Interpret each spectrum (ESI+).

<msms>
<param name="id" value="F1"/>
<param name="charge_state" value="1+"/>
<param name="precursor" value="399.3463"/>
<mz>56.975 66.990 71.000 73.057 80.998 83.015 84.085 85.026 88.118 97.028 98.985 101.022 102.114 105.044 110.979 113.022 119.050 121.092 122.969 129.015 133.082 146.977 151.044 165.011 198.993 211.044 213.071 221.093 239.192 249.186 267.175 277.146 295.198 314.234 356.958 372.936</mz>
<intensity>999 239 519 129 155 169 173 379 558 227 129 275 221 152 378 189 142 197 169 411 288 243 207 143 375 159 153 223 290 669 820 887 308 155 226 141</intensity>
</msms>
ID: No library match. No confident formula. RT 23.1 min.

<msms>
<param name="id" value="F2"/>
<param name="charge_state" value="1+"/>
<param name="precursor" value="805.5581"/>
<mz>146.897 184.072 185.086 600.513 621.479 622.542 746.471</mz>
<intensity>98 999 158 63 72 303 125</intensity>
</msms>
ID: Likely the lipid PC 38:7 (C46H78NO8P, [M+H]+). What was isolated is the M+1 isotope of that ion. RT 23.2 min.

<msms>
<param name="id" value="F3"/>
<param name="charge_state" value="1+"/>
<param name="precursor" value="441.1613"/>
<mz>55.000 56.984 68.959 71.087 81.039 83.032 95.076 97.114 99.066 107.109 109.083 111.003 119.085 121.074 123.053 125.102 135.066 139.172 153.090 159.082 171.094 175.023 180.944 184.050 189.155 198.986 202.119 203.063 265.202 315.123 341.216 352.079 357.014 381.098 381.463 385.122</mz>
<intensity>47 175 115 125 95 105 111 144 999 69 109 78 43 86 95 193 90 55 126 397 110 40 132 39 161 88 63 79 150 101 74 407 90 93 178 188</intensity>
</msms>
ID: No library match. No confident formula. RT 23.2 min.

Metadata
Species: Homo sapiens
Instrument: Orbitrap Eclipse
This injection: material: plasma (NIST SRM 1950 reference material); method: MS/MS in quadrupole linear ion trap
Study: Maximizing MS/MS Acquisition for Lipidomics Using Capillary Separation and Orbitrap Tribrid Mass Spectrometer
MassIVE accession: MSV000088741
